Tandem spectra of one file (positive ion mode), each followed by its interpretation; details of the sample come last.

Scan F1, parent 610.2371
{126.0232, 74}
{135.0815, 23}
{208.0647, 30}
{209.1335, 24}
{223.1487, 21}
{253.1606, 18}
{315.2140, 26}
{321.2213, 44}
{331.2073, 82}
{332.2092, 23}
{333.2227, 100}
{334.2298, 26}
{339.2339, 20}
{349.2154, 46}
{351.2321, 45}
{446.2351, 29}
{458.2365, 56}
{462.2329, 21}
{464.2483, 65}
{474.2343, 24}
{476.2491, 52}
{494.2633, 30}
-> C26H44NO11S2+; most likely C26H43NO11S2 as [M+H]+. No structure assigned. Another ion of the same compound would help confirm this. RT = 2.4 min.
Annotated peaks: 349.2154 C24H29O2+ | 321.2213 C23H29O+ | 223.1487 C17H19+ | 209.1335 C16H17+ | 208.0647 C7H14NO4S+ | 135.0815 C9H11O+ | 126.0232 C2H8NO3S+

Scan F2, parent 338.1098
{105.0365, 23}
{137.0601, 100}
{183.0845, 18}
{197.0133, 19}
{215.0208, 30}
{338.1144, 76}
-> [M+Na]+ of C18H18O5; best candidate, uncertain: Diethylene glycol dibenzoate, O=C(OCCOCCOC(=O)c1ccccc1)c1ccccc1. The selected precursor is its M+1 isotope peak. RT = 2.6 min

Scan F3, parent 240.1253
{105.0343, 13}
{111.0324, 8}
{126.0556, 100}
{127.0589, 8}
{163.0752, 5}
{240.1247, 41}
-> C12H18NO4+; most likely C12H17NO4 as [M+H]+. No structure assigned. RT = 2.8 min.
Annotated peaks: 240.1247 precursor | 163.0752 C10H11O2+ (C2H7NO2 lost) | 126.0556 C6H8NO2+ | 105.0343 C7H5O+

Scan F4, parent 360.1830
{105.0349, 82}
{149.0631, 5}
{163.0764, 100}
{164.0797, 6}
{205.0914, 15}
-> [M+NH4]+ of C20H22O5; best candidate, uncertain: Di(propylene glycol) dibenzoate, CC(COCC(C)OC(=O)c1ccccc1)OC(=O)c1ccccc1. Class: Benzene and substituted derivatives. RT = 2.8 min.
Candidates for C20H22O5 [M+NH4]+, with the chance of each: Di(propylene glycol) dibenzoate, CC(COCC(C)OC(=O)c1ccccc1)OC(=O)c1ccccc1 (62%) | 2-(2-benzoyloxypropoxy)propyl benzoate, CC(COC(=O)c1ccccc1)OCC(C)OC(=O)c1ccccc1 (14%) | 2-(1-benzoyloxypropan-2-yloxy)propyl benzoate, CC(COC(=O)c1ccccc1)OC(C)COC(=O)c1ccccc1 (6%) | 3-(3-benzoyloxypropoxy)propyl benzoate, O=C(OCCCOCCCOC(=O)c1ccccc1)c1ccccc1 (4%) | none of these (14%)
Annotated peaks: 163.0764 C10H11O2+ | 105.0349 C7H5O+

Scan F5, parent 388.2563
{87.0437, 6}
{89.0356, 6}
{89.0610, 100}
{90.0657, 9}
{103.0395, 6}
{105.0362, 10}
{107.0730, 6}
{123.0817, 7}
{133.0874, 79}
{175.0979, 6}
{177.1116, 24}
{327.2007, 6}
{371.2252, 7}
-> Likely Octaethylene glycol, OCCOCCOCCOCCOCCOCCOCCOCCO (C16H34O9, [M+NH4]+). Class: Organooxygen compounds. RT = 2.9 min.
Candidates for C16H34O9 [M+NH4]+, with the chance of each: Octaethylene glycol, OCCOCCOCCOCCOCCOCCOCCOCCO (87%) | none of these (13%)
Annotated peaks: 371.2252 C16H35O9+ (NH3 lost) | 327.2007 C14H31O8+ (C2H7NO lost) | 177.1116 C8H17O4+ | 175.0979 C8H15O4+ | 133.0874 C6H13O3+ | 123.0817 C8H11O+ | 103.0395 C4H7O3+ | 89.0610 C4H9O2+ | 87.0437 C4H7O2+

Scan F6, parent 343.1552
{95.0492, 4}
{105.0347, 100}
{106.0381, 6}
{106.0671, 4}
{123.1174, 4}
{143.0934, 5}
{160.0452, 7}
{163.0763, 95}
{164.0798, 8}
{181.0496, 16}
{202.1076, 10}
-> [M+H]+ of C20H22O5; best candidate, uncertain: Di(propylene glycol) dibenzoate, CC(COCC(C)OC(=O)c1ccccc1)OC(=O)c1ccccc1. Class: Benzene and substituted derivatives. RT = 2.9 min.
Candidates for C20H22O5 [M+H]+, with the chance of each: Di(propylene glycol) dibenzoate, CC(COCC(C)OC(=O)c1ccccc1)OC(=O)c1ccccc1 (59%) | 2-(2-benzoyloxypropoxy)propyl benzoate, CC(COC(=O)c1ccccc1)OCC(C)OC(=O)c1ccccc1 (11%) | 3-(3-benzoyloxypropoxy)propyl benzoate, O=C(OCCCOCCCOC(=O)c1ccccc1)c1ccccc1 (10%) | 2-(1-benzoyloxypropan-2-yloxy)propyl benzoate, CC(COC(=O)c1ccccc1)OC(C)COC(=O)c1ccccc1 (9%) | none of these (11%)
Annotated peaks: 181.0496 C9H9O4+ | 163.0763 C10H11O2+ | 123.1174 C9H15+ | 105.0347 C7H5O+ | 95.0492 C6H7O+

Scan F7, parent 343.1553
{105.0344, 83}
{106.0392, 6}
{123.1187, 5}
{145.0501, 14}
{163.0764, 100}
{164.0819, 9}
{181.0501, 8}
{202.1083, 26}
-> [M+H]+ of C20H22O5; best candidate, uncertain: Di(propylene glycol) dibenzoate, CC(COCC(C)OC(=O)c1ccccc1)OC(=O)c1ccccc1. Class: Benzene and substituted derivatives. RT = 2.9 min.
Candidates for C20H22O5 [M+H]+, with the chance of each: Di(propylene glycol) dibenzoate, CC(COCC(C)OC(=O)c1ccccc1)OC(=O)c1ccccc1 (59%) | 2-(2-benzoyloxypropoxy)propyl benzoate, CC(COC(=O)c1ccccc1)OCC(C)OC(=O)c1ccccc1 (11%) | 3-(3-benzoyloxypropoxy)propyl benzoate, O=C(OCCCOCCCOC(=O)c1ccccc1)c1ccccc1 (10%) | 2-(1-benzoyloxypropan-2-yloxy)propyl benzoate, CC(COC(=O)c1ccccc1)OC(C)COC(=O)c1ccccc1 (9%) | none of these (11%)
Annotated peaks: 181.0501 C9H9O4+ | 163.0764 C10H11O2+ | 145.0501 C6H9O4+ | 123.1187 C9H15+ | 105.0344 C7H5O+

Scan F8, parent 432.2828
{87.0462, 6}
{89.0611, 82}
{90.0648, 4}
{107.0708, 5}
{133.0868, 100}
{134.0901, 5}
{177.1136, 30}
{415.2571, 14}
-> Likely Nonaethylene glycol, OCCOCCOCCOCCOCCOCCOCCOCCOCCO (C18H38O10, [M+NH4]+). Class: Organooxygen compounds. RT = 3.0 min.
Candidates for C18H38O10 [M+NH4]+, with the chance of each: Nonaethylene glycol, OCCOCCOCCOCCOCCOCCOCCOCCOCCO (87%) | none of these (13%)
Annotated peaks: 415.2571 C18H39O10+ (NH3 lost) | 177.1136 C8H17O4+ | 133.0868 C6H13O3+ | 107.0708 C4H11O3+ | 89.0611 C4H9O2+ | 87.0462 C4H7O2+

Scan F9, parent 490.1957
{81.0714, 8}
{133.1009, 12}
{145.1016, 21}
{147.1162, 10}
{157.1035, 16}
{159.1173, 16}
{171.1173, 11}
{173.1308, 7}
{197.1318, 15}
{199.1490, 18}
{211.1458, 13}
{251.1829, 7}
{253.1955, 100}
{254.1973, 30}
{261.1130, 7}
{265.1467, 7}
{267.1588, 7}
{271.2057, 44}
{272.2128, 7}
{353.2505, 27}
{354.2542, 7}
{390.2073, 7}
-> Fragments with one fitting formula: 81.0714 C6H9+. No formula scored well. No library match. RT = 3.1 min

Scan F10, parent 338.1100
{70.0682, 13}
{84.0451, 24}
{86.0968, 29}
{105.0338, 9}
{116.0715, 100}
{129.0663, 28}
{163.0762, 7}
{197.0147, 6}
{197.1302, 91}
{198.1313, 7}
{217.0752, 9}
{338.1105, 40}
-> Fragments with one fitting formula: 116.0715 C5H10NO2+, 86.0968 C5H12N+, 84.0451 C4H6NO+. Commonly read as 86.0968 (leucine or isoleucine immonium), 84.0451 (glutamate or glutamine fragment), though other structures fit. No formula scored well. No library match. RT = 3.1 min

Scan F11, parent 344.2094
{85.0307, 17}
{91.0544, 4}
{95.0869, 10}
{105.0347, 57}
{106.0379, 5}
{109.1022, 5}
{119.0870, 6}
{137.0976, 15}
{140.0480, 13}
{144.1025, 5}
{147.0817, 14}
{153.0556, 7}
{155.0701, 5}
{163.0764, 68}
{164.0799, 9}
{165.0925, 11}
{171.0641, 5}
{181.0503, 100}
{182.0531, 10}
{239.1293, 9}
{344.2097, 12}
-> Tentatively the lipid CAR 10:2;O2 (C17H29NO6, [M+H]+). RT = 3.3 min.
Annotated peaks: 344.2097 precursor | 239.1293 C13H19O4+ | 181.0503 C9H9O4+ | 171.0641 C8H11O4+ | 165.0925 C10H13O2+ | 163.0764 C10H11O2+ | 155.0701 C8H11O3+ | 153.0556 C8H9O3+ | 147.0817 C10H11O+ | 144.1025 C7H14NO2+ | 140.0480 C10H6N+ | 137.0976 C9H13O+ | 119.0870 C9H11+ | 109.1022 C8H13+ | 105.0347 C7H5O+ | 95.0869 C7H11+ | 91.0544 C7H7+

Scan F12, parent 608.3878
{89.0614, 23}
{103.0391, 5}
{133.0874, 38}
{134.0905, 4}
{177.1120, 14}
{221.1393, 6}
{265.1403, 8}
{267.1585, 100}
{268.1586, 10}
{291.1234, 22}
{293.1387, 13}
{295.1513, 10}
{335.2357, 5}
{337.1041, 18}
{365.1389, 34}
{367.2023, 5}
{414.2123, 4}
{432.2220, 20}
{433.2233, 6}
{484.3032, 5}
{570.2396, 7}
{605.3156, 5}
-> [M+NH4]+ of C26H54O14; best candidate, uncertain: HO-PEG13-OH, OCCOCCOCCOCCOCCOCCOCCOCCOCCOCCOCCOCCOCCO. RT = 3.4 min.
Candidates for C26H54O14 [M+NH4]+, with the chance of each: HO-PEG13-OH, OCCOCCOCCOCCOCCOCCOCCOCCOCCOCCOCCOCCOCCO (66%) | none of these (34%)
Annotated peaks: 293.1387 C16H21O5+ | 291.1234 C16H19O5+ | 267.1585 C15H23O4+ | 221.1393 C10H21O5+ | 177.1120 C8H17O4+ | 133.0874 C6H13O3+ | 103.0391 C4H7O3+ | 89.0614 C4H9O2+

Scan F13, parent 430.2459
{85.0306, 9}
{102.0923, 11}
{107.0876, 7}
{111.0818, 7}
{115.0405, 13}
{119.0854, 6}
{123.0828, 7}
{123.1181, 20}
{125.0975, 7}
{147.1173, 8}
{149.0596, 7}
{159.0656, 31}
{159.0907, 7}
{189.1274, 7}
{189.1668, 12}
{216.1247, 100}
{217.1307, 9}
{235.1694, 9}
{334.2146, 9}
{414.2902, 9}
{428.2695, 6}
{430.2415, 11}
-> C21H36NO8+; most likely C21H35NO8 as [M+H]+. No structure assigned. A better scan would help confirm this. RT = 3.5 min.
Candidates for C21H35NO8 [M+H]+, with the chance of each: COC(=O)CCC(=O)OCCN1C(C)(C)CC(OC(=O)CCC(=O)OC)CC1(C)C (25%) | CC1(C)CC(OC(=O)CCCC(=O)O)CC(C)(C)N1CCOC(=O)CCCC(=O)O (in silico) (5%) | none of these (70%)
Annotated peaks: 430.2415 precursor | 235.1694 C15H23O2+ | 216.1247 C10H18NO4+ | 189.1274 C13H17O+ | 159.0656 C7H11O4+ | 149.0596 C9H9O2+ | 147.1173 C11H15+ | 125.0975 C8H13O+ | 123.1181 C9H15+ | 119.0854 C9H11+ | 115.0405 C5H7O3+ | 111.0818 C7H11O+ | 107.0876 C8H11+ | 102.0923 C5H12NO+

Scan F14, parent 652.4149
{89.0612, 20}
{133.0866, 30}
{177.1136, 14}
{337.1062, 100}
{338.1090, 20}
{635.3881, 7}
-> Ion formula probably C28H62NO15+. RT = 3.5 min

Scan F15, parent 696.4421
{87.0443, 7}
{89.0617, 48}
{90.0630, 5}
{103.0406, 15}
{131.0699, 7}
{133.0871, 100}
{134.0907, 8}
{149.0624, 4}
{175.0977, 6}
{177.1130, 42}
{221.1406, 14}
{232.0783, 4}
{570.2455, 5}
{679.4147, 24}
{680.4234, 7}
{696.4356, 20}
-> Likely HO-PEG15-OH, OCCOCCOCCOCCOCCOCCOCCOCCOCCOCCOCCOCCOCCOCCOCCO (C30H62O16, [M+NH4]+). A better scan would help confirm this. RT = 3.6 min.
Candidates for C30H62O16 [M+NH4]+, with the chance of each: HO-PEG15-OH, OCCOCCOCCOCCOCCOCCOCCOCCOCCOCCOCCOCCOCCOCCOCCO (71%) | none of these (29%)
Annotated peaks: 696.4356 precursor | 679.4147 C30H63O16+ (NH3 lost) | 232.0783 C16H10NO+ | 221.1406 C10H21O5+ | 177.1130 C8H17O4+ | 175.0977 C8H15O4+ | 133.0871 C6H13O3+ | 131.0699 C6H11O3+ | 103.0406 C4H7O3+ | 89.0617 C4H9O2+ | 87.0443 C4H7O2+

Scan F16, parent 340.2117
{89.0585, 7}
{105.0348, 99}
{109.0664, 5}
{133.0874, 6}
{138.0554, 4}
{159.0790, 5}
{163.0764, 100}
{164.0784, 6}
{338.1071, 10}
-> Candidate ion formulas, none certain: C18H30NO5+ (66% of fragment height). If C18H30NO5+: fragment formulas: 163.0764 C10H11O2+, 159.0790 C11H11O+, 138.0554 C7H8NO2+, 109.0664 C7H9O+, 105.0348 C7H5O+. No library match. RT = 3.6 min

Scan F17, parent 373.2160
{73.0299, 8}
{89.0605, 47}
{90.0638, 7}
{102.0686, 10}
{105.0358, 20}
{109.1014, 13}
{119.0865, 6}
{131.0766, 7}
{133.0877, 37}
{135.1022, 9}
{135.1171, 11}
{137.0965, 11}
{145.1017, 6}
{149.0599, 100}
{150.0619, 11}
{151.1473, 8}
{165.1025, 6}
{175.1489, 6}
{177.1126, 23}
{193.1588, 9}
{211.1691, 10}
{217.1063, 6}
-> Fragments with one fitting formula: 89.0605 C4H9O2+, 73.0299 C3H5O2+. Commonly read as 89.0605 (polyethylene glycol unit), though other structures fit. Candidate ion formulas, none certain: C18H33N2O4S+ (92% of fragment height). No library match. RT = 3.6 min

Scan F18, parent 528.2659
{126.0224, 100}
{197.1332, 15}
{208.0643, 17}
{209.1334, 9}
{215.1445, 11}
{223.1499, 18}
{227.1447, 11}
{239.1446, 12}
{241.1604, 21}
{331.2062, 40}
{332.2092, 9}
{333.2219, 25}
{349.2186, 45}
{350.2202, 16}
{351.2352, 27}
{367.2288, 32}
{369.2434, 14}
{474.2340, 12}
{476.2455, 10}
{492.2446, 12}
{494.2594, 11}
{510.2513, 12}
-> Ion formula probably C26H42NO8S+. RT = 3.7 min.
Annotated peaks: 510.2513 C26H40NO7S+ (H2O lost) | 492.2446 C26H38NO6S+ (2 H2O lost) | 474.2340 C26H36NO5S+ (3 H2O lost) | 209.1334 C16H17+ | 208.0643 C7H14NO4S+ | 197.1332 C15H17+ | 126.0224 C2H8NO3S+

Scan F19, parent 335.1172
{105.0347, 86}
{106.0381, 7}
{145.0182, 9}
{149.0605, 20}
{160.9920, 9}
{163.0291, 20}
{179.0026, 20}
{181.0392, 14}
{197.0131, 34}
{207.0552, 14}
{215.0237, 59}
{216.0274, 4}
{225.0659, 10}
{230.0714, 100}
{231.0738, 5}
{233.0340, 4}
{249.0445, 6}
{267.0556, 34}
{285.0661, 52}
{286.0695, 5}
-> Likely metal adduct ion. RT = 3.7 min

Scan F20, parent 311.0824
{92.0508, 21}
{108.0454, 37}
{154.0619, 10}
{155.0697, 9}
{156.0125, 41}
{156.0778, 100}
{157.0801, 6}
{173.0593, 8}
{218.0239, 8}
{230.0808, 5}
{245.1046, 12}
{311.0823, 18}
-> Likely Sulfadimethoxine, COc1cc(NS(=O)(=O)c2ccc(N)cc2)nc(OC)n1 (C12H14N4O4S, [M+H]+). Class: Benzene and substituted derivatives. RT = 3.9 min.
Candidates for C12H14N4O4S [M+H]+, with the chance of each: Sulfadimethoxine, COc1cc(NS(=O)(=O)c2ccc(N)cc2)nc(OC)n1 (79%) | sulphamoprine, COc1cc(OC)nc(NS(=O)(=O)c2ccc(N)cc2)n1 (9%) | Sulfadoxine, COc1ncnc(NS(=O)(=O)c2ccc(N)cc2)c1OC (5%) | none of these (7%)
Annotated peaks: 311.0823 precursor | 245.1046 C12H13N4O2+ (H2O2S lost) | 218.0239 C6H8N3O4S+ (C6H7N lost) | 156.0778 C6H10N3O2+ | 156.0125 C6H6NO2S+ | 155.0697 C8H11O3+ | 154.0619 C6H8N3O2+ | 108.0454 C6H6NO+ | 92.0508 C6H6N+

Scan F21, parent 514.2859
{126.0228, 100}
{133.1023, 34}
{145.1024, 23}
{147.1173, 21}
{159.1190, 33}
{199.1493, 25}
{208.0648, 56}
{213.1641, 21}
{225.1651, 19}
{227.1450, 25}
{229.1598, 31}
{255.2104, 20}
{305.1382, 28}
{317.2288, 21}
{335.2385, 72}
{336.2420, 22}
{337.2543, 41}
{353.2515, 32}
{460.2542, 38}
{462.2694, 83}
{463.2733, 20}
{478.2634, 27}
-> C26H44NO7S+; most likely C26H43NO7S as [M+H]+. No structure assigned. Class: Steroids and steroid derivatives. A better scan would help confirm this. RT = 3.9 min.
Annotated peaks: 478.2634 C26H40NO5S+ (2 H2O lost) | 460.2542 C26H38NO4S+ (3 H2O lost) | 305.1382 C17H21O5+ | 255.2104 C19H27+ | 229.1598 C16H21O+ | 213.1641 C16H21+ | 208.0648 C7H14NO4S+ | 199.1493 C15H19+ | 147.1173 C11H15+ | 145.1024 C11H13+ | 133.1023 C10H13+ | 126.0228 C2H8NO3S+

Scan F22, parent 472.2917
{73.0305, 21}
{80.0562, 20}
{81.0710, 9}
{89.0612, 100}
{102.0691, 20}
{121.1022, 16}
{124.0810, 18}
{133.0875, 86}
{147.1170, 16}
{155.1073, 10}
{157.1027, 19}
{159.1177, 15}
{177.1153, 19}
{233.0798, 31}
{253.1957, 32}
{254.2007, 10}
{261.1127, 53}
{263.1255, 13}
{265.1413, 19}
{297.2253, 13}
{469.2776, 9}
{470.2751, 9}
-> Ion formula probably C24H42NO8+. A better scan would help confirm this. RT = 3.9 min.
Annotated peaks: 297.2253 C21H29O+ | 265.1413 C15H21O4+ | 253.1957 C19H25+ | 233.0798 C13H13O4+ | 159.1177 C12H15+ | 157.1027 C12H13+ | 155.1073 C9H15O2+ | 147.1170 C11H15+ | 133.0875 C6H13O3+ | 121.1022 C9H13+ | 89.0612 C4H9O2+ | 81.0710 C6H9+ | 73.0305 C3H5O2+

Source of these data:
Organism or sample type: Homo sapiens
MS platform: maXis
Preparation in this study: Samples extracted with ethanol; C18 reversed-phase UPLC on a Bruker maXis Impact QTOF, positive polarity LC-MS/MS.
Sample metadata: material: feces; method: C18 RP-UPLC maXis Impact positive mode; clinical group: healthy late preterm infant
